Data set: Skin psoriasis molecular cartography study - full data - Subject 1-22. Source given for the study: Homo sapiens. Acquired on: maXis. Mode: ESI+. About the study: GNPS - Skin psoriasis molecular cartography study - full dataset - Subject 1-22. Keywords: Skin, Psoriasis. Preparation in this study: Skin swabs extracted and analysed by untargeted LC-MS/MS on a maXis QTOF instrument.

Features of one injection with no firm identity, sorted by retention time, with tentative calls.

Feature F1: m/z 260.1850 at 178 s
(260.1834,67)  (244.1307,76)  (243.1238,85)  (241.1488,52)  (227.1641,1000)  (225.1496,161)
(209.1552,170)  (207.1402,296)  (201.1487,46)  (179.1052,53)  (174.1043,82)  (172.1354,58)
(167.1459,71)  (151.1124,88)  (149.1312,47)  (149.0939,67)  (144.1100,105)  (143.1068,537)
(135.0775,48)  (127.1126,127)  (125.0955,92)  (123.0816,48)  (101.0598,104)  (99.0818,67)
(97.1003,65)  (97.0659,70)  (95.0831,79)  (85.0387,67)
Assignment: Ion formula probably C13H26NO4+.

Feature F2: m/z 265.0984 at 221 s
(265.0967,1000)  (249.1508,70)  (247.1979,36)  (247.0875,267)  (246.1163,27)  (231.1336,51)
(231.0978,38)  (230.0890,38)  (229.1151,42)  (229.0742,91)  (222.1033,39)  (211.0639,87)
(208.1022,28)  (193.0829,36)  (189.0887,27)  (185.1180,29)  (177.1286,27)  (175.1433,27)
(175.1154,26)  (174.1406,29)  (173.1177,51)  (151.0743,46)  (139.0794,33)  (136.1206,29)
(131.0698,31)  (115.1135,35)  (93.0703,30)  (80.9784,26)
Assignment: Mass differences fit H2O to 247.0875. Low-mass fragments fit 93.0703 C7H9+. Formula candidates: C16H13N2O2+ (score 0.46, explains 34%). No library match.

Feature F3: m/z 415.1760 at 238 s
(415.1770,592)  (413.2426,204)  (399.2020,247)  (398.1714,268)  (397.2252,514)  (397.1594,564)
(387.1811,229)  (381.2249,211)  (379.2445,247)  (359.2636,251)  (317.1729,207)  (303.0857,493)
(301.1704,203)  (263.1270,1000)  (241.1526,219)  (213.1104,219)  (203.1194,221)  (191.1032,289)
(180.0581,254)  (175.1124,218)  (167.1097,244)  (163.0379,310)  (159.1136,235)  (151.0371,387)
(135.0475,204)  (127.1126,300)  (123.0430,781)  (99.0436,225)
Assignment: Ion formula probably C23H27O7+.

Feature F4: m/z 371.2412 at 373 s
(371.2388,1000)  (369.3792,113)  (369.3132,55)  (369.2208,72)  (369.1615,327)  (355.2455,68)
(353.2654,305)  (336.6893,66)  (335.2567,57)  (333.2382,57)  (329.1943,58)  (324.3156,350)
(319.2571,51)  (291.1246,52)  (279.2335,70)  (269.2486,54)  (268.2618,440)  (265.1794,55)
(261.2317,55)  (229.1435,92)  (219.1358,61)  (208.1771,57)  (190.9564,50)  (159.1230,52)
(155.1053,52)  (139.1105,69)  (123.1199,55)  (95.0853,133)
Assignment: Mass differences fit C3H6 to 329.1943. Low-mass fragments fit 159.1230 C6H15N4O+, 95.0853 C7H11+. Formula: undetermined. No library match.

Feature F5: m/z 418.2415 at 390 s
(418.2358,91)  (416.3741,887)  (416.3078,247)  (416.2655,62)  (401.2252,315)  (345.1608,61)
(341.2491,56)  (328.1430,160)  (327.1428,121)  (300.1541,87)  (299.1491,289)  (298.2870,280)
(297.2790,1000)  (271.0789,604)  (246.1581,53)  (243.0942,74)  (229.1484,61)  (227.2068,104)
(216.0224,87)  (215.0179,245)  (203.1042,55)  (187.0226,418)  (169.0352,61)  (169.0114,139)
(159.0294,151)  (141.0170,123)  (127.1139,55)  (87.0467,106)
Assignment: Ion formula probably C20H36NO8+. Another ion of the same compound would help confirm this. Much of the strong signal is not assigned to this ion.

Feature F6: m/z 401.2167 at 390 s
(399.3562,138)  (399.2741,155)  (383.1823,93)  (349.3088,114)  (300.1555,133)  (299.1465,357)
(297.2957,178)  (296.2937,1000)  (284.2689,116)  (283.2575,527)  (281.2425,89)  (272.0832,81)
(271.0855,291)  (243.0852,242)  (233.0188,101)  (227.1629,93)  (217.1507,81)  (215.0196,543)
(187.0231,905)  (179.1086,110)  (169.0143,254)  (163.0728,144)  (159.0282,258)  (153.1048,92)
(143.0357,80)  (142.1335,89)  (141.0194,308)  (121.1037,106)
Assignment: Likely formula C20H32O8 ([M+H]+, ion C20H33O8+).

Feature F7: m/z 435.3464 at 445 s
(433.2934,179)  (433.2503,124)  (427.7955,115)  (421.3504,102)  (418.3481,220)  (417.3335,1000) [C27H45O3+ loss of H2O]
(400.3263,146)  (399.3232,487) [C27H43O2+ loss of 2 H2O]  (382.3114,103)  (381.3152,390) [C27H41O+ loss of 3 H2O]  (357.3169,188) [C25H41O+ loss of C2H6O3]  (353.3204,149) [C26H41+ loss of CH6O4]
(339.2984,135)  (329.1908,170)  (305.2492,158) [C20H33O2+]  (247.2412,201) [C18H31+]  (241.2010,141)  (239.1490,153)
(191.1468,101)  (191.1069,142) [C12H15O2+]  (179.1793,138) [C13H23+]  (177.1107,194)  (173.1333,134) [C13H17+]  (166.0890,102)
(145.1039,110)  (133.0850,389)  (127.1507,100)  (89.0592,207)
Assignment: Likely formula C27H46O4 ([M+H]+, ion C27H47O4+). Estimated probability 0.89.
Structure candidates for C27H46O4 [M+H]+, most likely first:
  CC(C)CCCC(C)C1CCC2C3CC(=O)OC4(O)CC(O)CCC4(C)C3CCC12C (in silico), p=5%
  CC(C)CCCC(C)C1CCC2C3CCC(CC(=O)O)C(C)(CC(=O)O)C3CCC12C, p=5%
  CC(C)CCCC(C)C1CCC2C(CC(=O)O)C(C3(C)CCC(O)CC3=O)CCC12C, p=4%
  CC(C)CCCC(C)C1CCC2C3C(O)C=C4CC(O)CCC4(CO)C3(O)CCC12C, p=4%
  CC(C)CCCC(C)C1CCC2C3CC(O)C4(O)CC(O)CC(=O)C4(C)C3CCC12C, p=4%
  not listed, p=78%
